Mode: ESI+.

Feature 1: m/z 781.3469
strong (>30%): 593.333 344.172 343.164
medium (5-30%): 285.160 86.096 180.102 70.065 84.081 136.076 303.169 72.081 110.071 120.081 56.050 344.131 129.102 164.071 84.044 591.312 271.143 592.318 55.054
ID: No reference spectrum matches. No formula scored well. Low-mass fragments fit 136.076 C8H10NO+, 129.102 C6H13N2O+, 120.081 C8H10N+, 110.071 C5H8N3+, 86.096 C5H12N+, 84.081 C5H10N+, 84.044 C4H6NO+, 72.081 C4H10N+, 70.065 C4H8N+, 56.050 C3H6N+, 55.054 C4H7+. Elutes at 5.4 min.

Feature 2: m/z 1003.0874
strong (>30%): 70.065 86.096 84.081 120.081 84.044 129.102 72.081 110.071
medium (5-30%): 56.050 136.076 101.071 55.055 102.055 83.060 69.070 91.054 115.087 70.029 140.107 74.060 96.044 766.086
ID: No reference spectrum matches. No formula scored well. Low-mass fragments fit 140.107 C8H14NO+, 136.076 C8H10NO+, 129.102 C6H13N2O+, 120.081 C8H10N+, 115.087 C5H11N2O+, 110.071 C5H8N3+, 102.055 C4H8NO2+, 101.071 C4H9N2O+, 96.044 C5H6NO+, 91.054 C7H7+, 86.096 C5H12N+, 84.081 C5H10N+, 84.044 C4H6NO+, 83.060 C4H7N2+, 74.060 C3H8NO+, 72.081 C4H10N+, 70.065 C4H8N+, 70.029 C3H4NO+, 69.070 C5H9+, 56.050 C3H6N+, 55.055 C4H7+. Elutes at 5.5 min.

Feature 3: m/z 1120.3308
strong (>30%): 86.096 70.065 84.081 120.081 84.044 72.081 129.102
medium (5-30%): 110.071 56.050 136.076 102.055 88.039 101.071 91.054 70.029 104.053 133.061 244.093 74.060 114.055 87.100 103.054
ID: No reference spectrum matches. No formula scored well. Low-mass fragments fit 136.076 C8H10NO+, 129.102 C6H13N2O+, 120.081 C8H10N+, 114.055 C5H8NO2+, 110.071 C5H8N3+, 103.054 C8H7+, 102.055 C4H8NO2+, 101.071 C4H9N2O+, 91.054 C7H7+, 88.039 C3H6NO2+, 86.096 C5H12N+, 84.081 C5H10N+, 84.044 C4H6NO+, 74.060 C3H8NO+, 72.081 C4H10N+, 70.065 C4H8N+, 70.029 C3H4NO+, 56.050 C3H6N+. Elutes at 5.5 min.

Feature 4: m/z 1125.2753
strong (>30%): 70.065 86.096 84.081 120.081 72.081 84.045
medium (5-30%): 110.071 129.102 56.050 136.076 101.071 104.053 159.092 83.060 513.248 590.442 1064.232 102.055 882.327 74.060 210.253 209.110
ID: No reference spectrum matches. No formula scored well. Low-mass fragments fit 159.092 C10H11N2+, 136.076 C8H10NO+, 129.102 C6H13N2O+, 120.081 C8H10N+, 110.071 C5H8N3+, 102.055 C4H8NO2+, 101.071 C4H9N2O+, 86.096 C5H12N+, 84.081 C5H10N+, 84.045 C4H6NO+, 83.060 C4H7N2+, 74.060 C3H8NO+, 72.081 C4H10N+, 70.065 C4H8N+, 56.050 C3H6N+. Elutes at 5.5 min.

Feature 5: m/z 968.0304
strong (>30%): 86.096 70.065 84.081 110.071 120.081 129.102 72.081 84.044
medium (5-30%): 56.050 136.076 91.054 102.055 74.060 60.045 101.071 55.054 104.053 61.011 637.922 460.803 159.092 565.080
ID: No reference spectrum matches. No formula scored well. Low-mass fragments fit 159.092 C10H11N2+, 136.076 C8H10NO+, 129.102 C6H13N2O+, 120.081 C8H10N+, 110.071 C5H8N3+, 102.055 C4H8NO2+, 101.071 C4H9N2O+, 91.054 C7H7+, 86.096 C5H12N+, 84.081 C5H10N+, 84.044 C4H6NO+, 74.060 C3H8NO+, 72.081 C4H10N+, 70.065 C4H8N+, 60.045 C2H6NO+, 56.050 C3H6N+, 55.054 C4H7+. Elutes at 5.5 min.

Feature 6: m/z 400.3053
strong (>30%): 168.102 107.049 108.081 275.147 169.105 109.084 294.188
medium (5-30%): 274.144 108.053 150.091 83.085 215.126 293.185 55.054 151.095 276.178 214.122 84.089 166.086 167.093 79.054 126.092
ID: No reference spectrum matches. Formula candidates: C22H42NO5+ (45% of fragment height). Low-mass fragments fit 167.093 C7H11N4O+, 166.086 C9H12NO2+, 150.091 C9H12NO+, 126.092 C7H12NO+, 108.081 C7H10N+, 107.049 C7H7O+, 83.085 C6H11+, 79.054 C6H7+, 55.054 C4H7+. Elutes at 5.6 min.

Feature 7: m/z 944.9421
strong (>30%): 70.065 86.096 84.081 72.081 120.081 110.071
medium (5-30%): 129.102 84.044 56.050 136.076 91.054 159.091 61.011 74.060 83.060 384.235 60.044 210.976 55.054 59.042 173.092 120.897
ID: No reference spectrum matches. No formula scored well. Low-mass fragments fit 173.092 C7H13N2O3+, 136.076 C8H10NO+, 129.102 C6H13N2O+, 120.081 C8H10N+, 110.071 C5H8N3+, 91.054 C7H7+, 86.096 C5H12N+, 84.081 C5H10N+, 84.044 C4H6NO+, 83.060 C4H7N2+, 74.060 C3H8NO+, 72.081 C4H10N+, 70.065 C4H8N+, 60.044 C2H6NO+, 56.050 C3H6N+, 55.054 C4H7+. Elutes at 5.7 min.

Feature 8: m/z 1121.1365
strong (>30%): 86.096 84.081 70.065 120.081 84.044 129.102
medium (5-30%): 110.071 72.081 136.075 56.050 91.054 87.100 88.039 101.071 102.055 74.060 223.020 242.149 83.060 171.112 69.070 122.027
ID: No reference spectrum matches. No formula scored well. Low-mass fragments fit 171.112 C8H15N2O2+, 136.075 C8H10NO+, 129.102 C6H13N2O+, 120.081 C8H10N+, 110.071 C5H8N3+, 102.055 C4H8NO2+, 101.071 C4H9N2O+, 91.054 C7H7+, 88.039 C3H6NO2+, 86.096 C5H12N+, 84.081 C5H10N+, 84.044 C4H6NO+, 83.060 C4H7N2+, 74.060 C3H8NO+, 72.081 C4H10N+, 70.065 C4H8N+, 69.070 C5H9+, 56.050 C3H6N+. Elutes at 5.7 min.

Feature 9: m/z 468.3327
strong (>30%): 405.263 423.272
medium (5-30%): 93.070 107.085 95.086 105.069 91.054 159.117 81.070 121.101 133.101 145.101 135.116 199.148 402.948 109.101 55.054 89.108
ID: Best ion formula, uncertain: C26H46NO6+. This spectrum alone may not be enough to confirm it. Elutes at 5.9 min.
Annotated peaks: 405.263 = C24H37O5+ (loss of C2H9NO); 199.148 = C15H19+; 159.117 = C12H15+; 145.101 = C11H13+; 135.116 = C10H15+; 133.101 = C10H13+; 121.101 = C9H13+; 109.101 = C8H13+; 107.085 = C8H11+; 105.069 = C8H9+; 95.086 = C7H11+; 93.070 = C7H9+; 91.054 = C7H7+; 81.070 = C6H9+; 55.054 = C4H7+

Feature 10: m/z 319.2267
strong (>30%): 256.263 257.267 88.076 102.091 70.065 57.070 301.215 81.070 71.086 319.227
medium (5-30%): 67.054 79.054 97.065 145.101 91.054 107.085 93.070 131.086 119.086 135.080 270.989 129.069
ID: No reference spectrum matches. No formula scored well. Losses from the precursor: H2O to 301.215. Low-mass fragments fit 145.101 C11H13+, 135.080 C9H11O+, 131.086 C10H11+, 129.069 C10H9+, 119.086 C9H11+, 107.085 C8H11+, 102.091 C5H12NO+, 97.065 C6H9O+, 93.070 C7H9+, 91.054 C7H7+, 88.076 C4H10NO+, 81.070 C6H9+, 79.054 C6H7+, 71.086 C5H11+, 70.065 C4H8N+, 67.054 C5H7+, 57.070 C4H9+. Elutes at 6.0 min.

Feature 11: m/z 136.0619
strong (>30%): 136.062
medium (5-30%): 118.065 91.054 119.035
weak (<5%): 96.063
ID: Ion formula C5H6N5+; adduct and structure open. Elutes at 6.9 min.

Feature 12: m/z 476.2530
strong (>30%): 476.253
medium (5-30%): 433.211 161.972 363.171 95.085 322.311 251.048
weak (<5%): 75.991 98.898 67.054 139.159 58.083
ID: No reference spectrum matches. No formula scored well. Low-mass fragments fit 95.085 C7H11+, 67.054 C5H7+. Elutes at 7.8 min.

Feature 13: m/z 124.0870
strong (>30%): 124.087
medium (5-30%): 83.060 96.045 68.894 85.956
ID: Ion formula C6H10N3+; adduct and structure open. Elutes at 7.9 min.

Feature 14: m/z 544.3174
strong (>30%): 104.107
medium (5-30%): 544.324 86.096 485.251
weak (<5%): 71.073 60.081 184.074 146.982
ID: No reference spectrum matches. No formula scored well. Low-mass fragments fit 104.107 C5H14NO+, 86.096 C5H12N+. Elutes at 7.9 min.

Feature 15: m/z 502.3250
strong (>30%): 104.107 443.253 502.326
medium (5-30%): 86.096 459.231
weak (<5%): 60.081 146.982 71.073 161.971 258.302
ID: C24H50NNaO6P+; most likely C24H50NO6P as [M+Na]+. No structure assigned. Likely class: Glycerophospholipids. Elutes at 7.9 min.
Annotated peaks: 502.326 = precursor; 443.253 = C21H41NaO6P+ (loss of C3H9N); 104.107 = C5H14NO+; 86.096 = C5H12N+; 60.081 = C3H10N+

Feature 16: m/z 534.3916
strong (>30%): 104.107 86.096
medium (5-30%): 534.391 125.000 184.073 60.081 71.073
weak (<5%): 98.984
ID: Likely the lipid LPC O-20:2 (C28H56NO6P, [M+H]+). Elutes at 8.0 min.
Annotated peaks: 534.391 = precursor; 184.073 = C5H15NO4P+; 125.000 = C2H6O4P+; 104.107 = C5H14NO+; 86.096 = C5H12N+; 60.081 = C3H10N+

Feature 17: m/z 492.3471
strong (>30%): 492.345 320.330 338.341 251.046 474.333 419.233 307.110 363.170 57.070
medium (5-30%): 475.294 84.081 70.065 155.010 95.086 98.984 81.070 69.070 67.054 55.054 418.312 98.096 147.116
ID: Likely the lipid LPE O-20:2 (C25H50NO6P, [M+H]+). Elutes at 8.4 min.
Annotated peaks: 492.345 = precursor; 474.333 = C25H49NO5P+ (loss of H2O); 338.341 = C22H44NO+; 320.330 = C22H42N+; 155.010 = C3H8O5P+; 147.116 = C11H15+; 98.984 = H4O4P+; 98.096 = C6H12N+; 95.086 = C7H11+; 84.081 = C5H10N+; 81.070 = C6H9+; 70.065 = C4H8N+; 69.070 = C5H9+; 67.054 = C5H7+; 57.070 = C4H9+; 55.054 = C4H7+

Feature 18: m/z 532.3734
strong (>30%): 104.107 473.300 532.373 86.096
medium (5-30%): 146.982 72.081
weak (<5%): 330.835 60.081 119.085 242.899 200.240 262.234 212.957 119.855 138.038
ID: Likely the lipid LPC O-18:0 (C26H56NO6P, [M+Na]+). Elutes at 8.5 min.
Annotated peaks: 532.373 = precursor; 473.300 = C23H47NaO6P+ (loss of C3H9N); 146.982 = C2H5NaO4P+; 119.085 = C9H11+; 104.107 = C5H14NO+; 86.096 = C5H12N+; 72.081 = C4H10N+; 60.081 = C3H10N+

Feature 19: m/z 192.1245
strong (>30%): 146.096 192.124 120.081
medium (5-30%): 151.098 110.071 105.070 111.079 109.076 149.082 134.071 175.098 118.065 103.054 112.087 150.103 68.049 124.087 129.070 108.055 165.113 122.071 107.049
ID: Best ion formula, uncertain: C9H14N5+. Elutes at 9.0 min.
Annotated peaks: 192.124 = precursor; 175.098 = C9H11N4+ (loss of NH3); 165.113 = C8H13N4+ (loss of HCN); 151.098 = C7H11N4+ (loss of C2H3N); 150.103 = C8H12N3+ (loss of CH2N2); 149.082 = C7H9N4+ (loss of C2H5N); 134.071 = C7H8N3+ (loss of C2H6N2); 124.087 = C6H10N3+ (loss of C3H4N2); 122.071 = C6H8N3+ (loss of C3H6N2); 112.087 = C5H10N3+ (loss of C4H4N2); 110.071 = C5H8N3+ (loss of C4H6N2); 109.076 = C6H9N2+ (loss of C3H5N3); 108.055 = C5H6N3+ (loss of C4H8N2); 68.049 = C4H6N+

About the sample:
Source: Mus musculus
Instrument: Q Exactive
Study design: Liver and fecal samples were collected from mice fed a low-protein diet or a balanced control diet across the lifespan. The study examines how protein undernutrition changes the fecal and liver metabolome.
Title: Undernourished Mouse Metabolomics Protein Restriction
